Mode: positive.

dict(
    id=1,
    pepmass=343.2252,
    peakList=[(85.1011, 0.137, "C6H13+"), (105.0691, 0.065, "C8H9+"), (119.0832, 0.072), (130.9318, 0.114), (165.0065, 0.068), (268.0885, 0.068), (303.2312, 0.087, "C20H31O2+ loss of HNaO"), (343.2214, 1.000, "precursor")]
)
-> Tentative composition C20H32NaO3+. This ion alone may not settle the call. Retention time: 289 s.

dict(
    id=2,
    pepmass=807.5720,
    peakList=[(357.2790, 0.149, "C24H37O2+"), (358.2802, 0.064), (413.2652, 0.282), (414.2673, 0.086), (415.2814, 1.000), (416.2833, 0.281), (417.2911, 0.050), (431.2473, 0.085), (433.2947, 0.157, "C26H41O5+"), (449.2569, 0.067), (467.2688, 0.050), (608.4196, 0.163), (608.9218, 0.090), (609.4214, 0.068)]
)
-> The ion is C48H80NaO8+. This scan alone may not settle the call. Retention time: 254 s.

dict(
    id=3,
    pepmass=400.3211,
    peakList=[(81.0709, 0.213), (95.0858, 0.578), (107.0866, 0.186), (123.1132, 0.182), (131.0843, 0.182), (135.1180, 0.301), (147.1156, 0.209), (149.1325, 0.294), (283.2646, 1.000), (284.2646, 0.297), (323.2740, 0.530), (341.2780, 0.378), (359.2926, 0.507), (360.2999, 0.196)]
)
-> The ion is C26H42NO2+. This scan alone may not settle the call. Retention time: 316 s.

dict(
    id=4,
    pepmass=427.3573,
    peakList=[(95.0862, 0.272, "C7H11+"), (175.1478, 0.286, "C13H19+"), (189.1664, 0.583), (193.1585, 0.549, "C13H21O+"), (201.1630, 0.314, "C15H21+"), (205.1583, 1.000, "C14H21O+"), (206.1608, 0.329), (207.1757, 0.384), (215.1761, 0.276), (219.1756, 0.334), (221.1901, 0.364, "C15H25O+"), (233.1914, 0.597), (409.3465, 0.774, "C29H45O+ loss of H2O"), (427.3550, 0.672, "precursor")]
)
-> Ion C29H47O2+, likely [M+H]+ of C29H46O2; structure open. Retention time: 295 s.

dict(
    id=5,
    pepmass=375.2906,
    peakList=[(91.0530, 0.216, "C7H7+"), (109.1007, 0.491, "C8H13+"), (145.1019, 0.203), (148.1235, 0.220, "C11H16+•"), (161.1325, 0.487, "C12H17+"), (175.1470, 0.203, "C13H19+"), (204.1874, 0.267, "C15H24+•"), (211.1507, 0.207), (229.1942, 0.198, "C17H25+"), (321.2575, 0.194, "C24H33+ loss of 3 H2O"), (339.2680, 0.561, "C24H35O+ loss of 2 H2O"), (340.2729, 0.198), (357.2777, 1.000, "C24H37O2+ loss of H2O"), (358.2842, 0.259, "C24H38O2+•")]
)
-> Tentative composition C24H39O3+. Retention time: 233 s.

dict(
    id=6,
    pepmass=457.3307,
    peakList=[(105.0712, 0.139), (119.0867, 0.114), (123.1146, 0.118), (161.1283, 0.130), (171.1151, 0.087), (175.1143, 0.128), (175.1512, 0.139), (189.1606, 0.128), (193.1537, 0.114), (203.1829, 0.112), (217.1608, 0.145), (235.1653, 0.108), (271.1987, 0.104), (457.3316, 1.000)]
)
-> Tentative composition C29H45O4+. This scan alone may not settle the call. Retention time: 292 s.

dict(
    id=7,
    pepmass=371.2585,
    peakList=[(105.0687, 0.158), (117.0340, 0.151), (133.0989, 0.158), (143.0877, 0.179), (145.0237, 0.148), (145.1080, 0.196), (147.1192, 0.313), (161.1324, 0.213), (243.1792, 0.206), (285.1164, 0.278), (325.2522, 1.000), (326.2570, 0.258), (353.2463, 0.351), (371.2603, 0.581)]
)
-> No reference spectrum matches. No confident formula. Precursor loses H2O to 353.2463, CH2O2 to 325.2522. Low-mass fragments fit 161.1324 C12H17+, 105.0687 C8H9+. Retention time: 239 s.

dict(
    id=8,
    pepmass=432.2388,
    peakList=[(85.0260, 0.062), (105.0649, 0.059), (119.0844, 1.000, "C9H11+"), (131.0164, 0.061), (133.0992, 0.066), (135.0825, 0.358), (185.0099, 0.094), (233.0742, 0.097), (281.1358, 0.152, "C15H21O5+"), (367.1609, 0.084), (374.2797, 0.062), (388.2338, 0.066), (409.1924, 0.083), (415.2049, 0.075)]
)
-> The ion is C24H34NO6+. This scan alone may not settle the call. Retention time: 241 s.

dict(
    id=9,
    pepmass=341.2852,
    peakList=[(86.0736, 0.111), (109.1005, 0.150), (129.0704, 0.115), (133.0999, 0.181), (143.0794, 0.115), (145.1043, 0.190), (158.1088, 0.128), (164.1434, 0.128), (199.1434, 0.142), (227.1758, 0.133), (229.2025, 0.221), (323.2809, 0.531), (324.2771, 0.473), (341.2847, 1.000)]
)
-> The ion is C24H37O+. This scan alone may not settle the call. Much of the strong signal is not assigned to this ion. Retention time: 314 s.

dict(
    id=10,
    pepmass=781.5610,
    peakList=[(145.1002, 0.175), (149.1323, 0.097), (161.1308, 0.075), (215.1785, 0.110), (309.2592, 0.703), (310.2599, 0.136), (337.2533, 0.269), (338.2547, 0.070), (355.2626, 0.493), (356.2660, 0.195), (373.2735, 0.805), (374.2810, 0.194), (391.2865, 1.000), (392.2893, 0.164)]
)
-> The ion is C48H77O8+. Retention time: 236 s.

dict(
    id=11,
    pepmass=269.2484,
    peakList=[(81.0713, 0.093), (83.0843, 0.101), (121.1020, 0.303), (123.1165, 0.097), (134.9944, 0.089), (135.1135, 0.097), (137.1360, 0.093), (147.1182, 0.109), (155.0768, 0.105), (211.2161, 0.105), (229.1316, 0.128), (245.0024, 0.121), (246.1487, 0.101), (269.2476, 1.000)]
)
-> The ion is C17H33O2+. This scan alone may not settle the call. Retention time: 325 s.

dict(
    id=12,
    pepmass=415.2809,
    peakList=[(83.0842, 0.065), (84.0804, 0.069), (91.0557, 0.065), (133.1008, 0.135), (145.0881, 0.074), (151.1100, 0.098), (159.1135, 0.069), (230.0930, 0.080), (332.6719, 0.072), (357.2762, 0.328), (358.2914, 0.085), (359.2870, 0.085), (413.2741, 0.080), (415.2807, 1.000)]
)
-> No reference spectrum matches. No confident formula. Low-mass fragments fit 133.1008 C10H13+, 84.0804 C5H10N+, 83.0842 C6H11+. Commonly read as 84.0804 (lysine or pipecolate immonium), though other structures fit. Retention time: 253 s.

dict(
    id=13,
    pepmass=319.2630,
    peakList=[(81.0695, 0.174, "C6H9+"), (87.0445, 0.443, "C4H7O2+"), (95.0478, 0.208, "C6H7O+"), (113.0585, 0.949, "C6H9O2+"), (123.1140, 0.112), (133.0991, 0.115), (161.1307, 0.191), (163.1486, 0.249, "C12H19+"), (183.1354, 0.181), (219.2076, 0.139), (223.1716, 0.187), (245.2244, 0.254, "C18H29+ loss of C3H6O2"), (301.2539, 0.215), (319.2597, 1.000, "precursor")]
)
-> Tentative composition C21H35O2+. This scan alone may not settle the call. Retention time: 338 s.

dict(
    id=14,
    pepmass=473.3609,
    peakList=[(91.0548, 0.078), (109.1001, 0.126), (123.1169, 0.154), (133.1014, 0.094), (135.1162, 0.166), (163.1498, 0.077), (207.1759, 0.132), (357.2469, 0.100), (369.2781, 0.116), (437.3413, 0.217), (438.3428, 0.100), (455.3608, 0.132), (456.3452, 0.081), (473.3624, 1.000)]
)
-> The ion is C30H49O4+. Retention time: 293 s.

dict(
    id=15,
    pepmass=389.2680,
    peakList=[(145.1009, 0.037), (147.1167, 0.101, "C11H15+"), (185.1315, 0.042, "C14H17+"), (213.1630, 0.068, "C16H21+"), (229.1620, 0.049), (325.2517, 0.627, "C23H33O+ loss of CH2O2 + H2O"), (326.2570, 0.126), (327.2587, 0.037), (335.2350, 0.048, "C24H31O+ loss of 3 H2O"), (353.2484, 0.314, "C24H33O2+ loss of 2 H2O"), (354.2499, 0.036), (371.2591, 1.000, "C24H35O3+ loss of H2O"), (372.2587, 0.278), (389.2650, 0.037, "precursor")]
)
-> [M+H]+ of C24H36O4; a weak lead is 3,12-Diketocholanic acid, CC(CCC(=O)O)C1CCC2C3CCC4CC(=O)CCC4(C)C3CC(=O)C12C or something close to it. Class: Steroids and steroid derivatives. Retention time: 240 s.
Ranked candidates for C24H36O4 [M+H]+: 0.32 3,12-Diketocholanic acid, CC(CCC(=O)O)C1CCC2C3CCC4CC(=O)CCC4(C)C3CC(=O)C12C | 0.05 7,12-Dioxo-5beta-cholan-24-oic acid, CC(CCC(=O)O)C1CCC2C3C(=O)CC4CCCCC4(C)C3CC(=O)C12C | 0.63 none of these

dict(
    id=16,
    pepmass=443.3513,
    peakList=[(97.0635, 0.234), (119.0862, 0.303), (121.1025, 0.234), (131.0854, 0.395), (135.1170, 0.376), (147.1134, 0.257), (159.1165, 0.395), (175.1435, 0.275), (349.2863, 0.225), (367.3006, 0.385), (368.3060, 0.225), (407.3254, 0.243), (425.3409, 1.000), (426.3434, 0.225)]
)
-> The ion is C29H47O3+. Retention time: 296 s.

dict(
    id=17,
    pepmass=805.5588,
    peakList=[(355.2658, 0.021), (357.2801, 0.068), (413.2655, 1.000), (414.2678, 0.201), (415.2789, 0.193, "C24H40NaO4+"), (416.2838, 0.060), (433.2904, 0.026), (447.2376, 0.032), (607.4102, 0.021), (607.9125, 0.022)]
)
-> Tentative composition C48H78NaO8+. This ion alone may not settle the call. Retention time: 256 s.

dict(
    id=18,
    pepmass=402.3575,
    peakList=[(283.2638, 0.677, "C18H35O2+"), (284.2665, 0.100), (402.3585, 1.000, "precursor")]
)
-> The ion is C23H48NO4+. This scan alone may not settle the call. Retention time: 311 s.

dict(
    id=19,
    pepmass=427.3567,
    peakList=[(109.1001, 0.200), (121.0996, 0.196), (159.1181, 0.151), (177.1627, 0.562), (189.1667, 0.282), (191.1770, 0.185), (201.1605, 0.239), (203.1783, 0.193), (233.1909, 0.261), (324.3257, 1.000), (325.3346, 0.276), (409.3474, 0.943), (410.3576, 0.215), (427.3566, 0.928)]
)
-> The ion is C29H47O2+. Retention time: 333 s.

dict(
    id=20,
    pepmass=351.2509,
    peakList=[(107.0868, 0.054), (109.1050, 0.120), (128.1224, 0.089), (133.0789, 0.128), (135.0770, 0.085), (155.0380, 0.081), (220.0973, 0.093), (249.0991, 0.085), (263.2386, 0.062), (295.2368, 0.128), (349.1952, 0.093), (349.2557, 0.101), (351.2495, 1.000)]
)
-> The ion is C19H36NaO4+. This ion alone may not settle the call. Retention time: 317 s.

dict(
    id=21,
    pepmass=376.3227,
    peakList=[(95.0837, 0.089), (114.0926, 0.106), (163.1481, 0.090, "C12H19+"), (203.1786, 0.073, "C15H23+"), (210.1855, 0.059, "C13H24NO+"), (248.1931, 0.061), (323.2747, 0.248), (324.2844, 0.070), (341.2852, 0.511), (342.2921, 0.116, "C24H38O+•"), (358.3102, 1.000, "C24H40NO+ loss of H2O"), (359.3152, 0.174), (360.3181, 0.093), (376.3247, 0.193)]
)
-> [M+H]+ of C24H41NO2; best candidate, uncertain: CC(CCC(N)=O)C1CCC2C3CCC4CC(O)CCC4(C)C3CCC12C. This scan alone may not settle the call. Retention time: 275 s.
Ranked candidates: 0.65 CC(CCC(N)=O)C1CCC2C3CCC4CC(O)CCC4(C)C3CCC12C as [M+H]+ | 0.06 CC(CCC=O)C1CCC2C3CC=C4CC(O)CCC4(C)C3CCC12C as [M+NH4]+ | 0.29 none of these

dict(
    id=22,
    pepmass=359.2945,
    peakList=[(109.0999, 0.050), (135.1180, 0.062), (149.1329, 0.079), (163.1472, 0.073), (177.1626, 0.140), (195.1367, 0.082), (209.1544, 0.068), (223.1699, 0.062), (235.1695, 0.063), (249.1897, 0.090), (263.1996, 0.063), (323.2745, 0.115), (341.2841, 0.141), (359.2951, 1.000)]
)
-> The ion is C24H39O2+. This scan alone may not settle the call. Retention time: 307 s.

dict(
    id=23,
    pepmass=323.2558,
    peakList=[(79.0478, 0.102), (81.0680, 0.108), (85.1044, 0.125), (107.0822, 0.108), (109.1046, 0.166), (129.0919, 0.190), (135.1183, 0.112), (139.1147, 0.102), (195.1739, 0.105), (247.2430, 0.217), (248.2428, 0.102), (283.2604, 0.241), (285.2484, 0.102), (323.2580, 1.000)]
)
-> Tentative composition C20H35O3+. This scan alone may not settle the call. Retention time: 328 s.

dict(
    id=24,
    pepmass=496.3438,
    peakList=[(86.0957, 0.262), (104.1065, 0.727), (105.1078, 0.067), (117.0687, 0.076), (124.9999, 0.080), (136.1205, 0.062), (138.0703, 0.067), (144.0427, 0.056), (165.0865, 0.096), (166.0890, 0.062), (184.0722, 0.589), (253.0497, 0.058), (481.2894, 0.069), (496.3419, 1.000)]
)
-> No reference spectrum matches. No confident formula. Low-mass fragments fit 117.0687 C9H9+, 104.1065 C5H14NO+, 86.0957 C5H12N+. Commonly read as 104.1065 (choline), though other structures fit. Retention time: 289 s.

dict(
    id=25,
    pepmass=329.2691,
    peakList=[(79.0530, 0.086, "C6H7+"), (81.0691, 0.890, "C6H9+"), (83.0838, 0.206), (93.0696, 0.253, "C7H9+"), (95.0848, 1.000, "C7H11+"), (96.0854, 0.104), (97.0999, 0.090, "C7H13+"), (107.0857, 0.087, "C8H11+"), (109.1010, 0.482, "C8H13+"), (121.1008, 0.327, "C9H13+"), (123.1180, 0.141), (135.1160, 0.214, "C10H15+"), (137.1315, 0.132, "C10H17+"), (149.1341, 0.100)]
)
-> [M+H]+ of C19H36O4; a weak lead is Avocadene 1-acetate, C=CCCCCCCCCCCCC(O)CC(O)COC(C)=O or something close to it. Retention time: 330 s.
Ranked candidates for C19H36O4 [M+H]+: 0.66 Avocadene 1-acetate, C=CCCCCCCCCCCCC(O)CC(O)COC(C)=O | 0.07 [(3R,5R)-1,3-dihydroxyheptadec-16-en-5-yl] acetate, C=CCCCCCCCCCCC(CC(O)CCO)OC(C)=O | 0.05 3,5-dihydroxyheptadec-16-enyl acetate, C=CCCCCCCCCCCC(O)CC(O)CCOC(C)=O | 0.04 1,5-dihydroxyheptadec-16-en-3-yl acetate, C=CCCCCCCCCCCC(O)CC(CCO)OC(C)=O | 0.18 none of these

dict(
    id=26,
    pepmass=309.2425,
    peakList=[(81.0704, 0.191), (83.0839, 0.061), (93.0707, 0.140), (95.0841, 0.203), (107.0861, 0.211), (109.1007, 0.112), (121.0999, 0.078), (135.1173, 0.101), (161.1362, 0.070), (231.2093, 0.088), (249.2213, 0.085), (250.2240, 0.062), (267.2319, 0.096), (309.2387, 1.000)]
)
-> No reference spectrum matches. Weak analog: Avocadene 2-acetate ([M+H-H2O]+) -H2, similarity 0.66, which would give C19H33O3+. Formula candidates: C19H33O3+ (score 0.72, explains 63%). Under C19H33O3+: peaks explained: 267.2319 C17H31O2+, 249.2213 C17H29O+, 231.2093 C17H27+, 135.1173 C10H15+, 121.0999 C9H13+, 109.1007 C8H13+, 107.0861 C8H11+, 95.0841 C7H11+, 81.0704 C6H9+. Precursor loses C2H2O to 267.2319, C2H4O2 to 249.2213. Retention time: 283 s.

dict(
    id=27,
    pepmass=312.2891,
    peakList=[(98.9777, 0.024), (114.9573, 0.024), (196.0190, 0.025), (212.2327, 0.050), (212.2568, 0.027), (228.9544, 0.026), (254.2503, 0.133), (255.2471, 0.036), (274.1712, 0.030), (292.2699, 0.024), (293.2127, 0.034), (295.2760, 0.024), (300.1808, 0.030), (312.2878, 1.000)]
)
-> Tentative composition C19H38NO2+. Retention time: 250 s.

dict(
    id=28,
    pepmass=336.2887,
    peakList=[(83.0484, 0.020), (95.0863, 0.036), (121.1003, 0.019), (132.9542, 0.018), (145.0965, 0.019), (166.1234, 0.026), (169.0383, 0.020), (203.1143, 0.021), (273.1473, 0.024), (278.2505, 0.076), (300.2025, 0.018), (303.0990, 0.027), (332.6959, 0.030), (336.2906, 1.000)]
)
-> Tentative composition C21H38NO2+. Retention time: 244 s.

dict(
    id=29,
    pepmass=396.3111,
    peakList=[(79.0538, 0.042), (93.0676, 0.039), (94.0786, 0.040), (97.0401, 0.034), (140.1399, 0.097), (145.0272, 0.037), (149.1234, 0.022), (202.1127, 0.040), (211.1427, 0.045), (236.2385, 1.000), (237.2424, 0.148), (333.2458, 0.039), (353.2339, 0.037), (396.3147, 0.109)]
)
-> Tentative composition C23H42NO4+. This scan alone may not settle the call. Retention time: 244 s.

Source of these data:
Species: Homo sapiens
Mass spectrometer: maXis
Study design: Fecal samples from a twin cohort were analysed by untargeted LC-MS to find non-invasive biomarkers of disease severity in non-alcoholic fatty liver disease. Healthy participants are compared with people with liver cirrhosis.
Material: feces
Method: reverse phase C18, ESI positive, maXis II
Extract: methanol-water (1:1)
Clinical group: healthy
Project: twin study
Tags: fecal, NAFLD, twins
Repository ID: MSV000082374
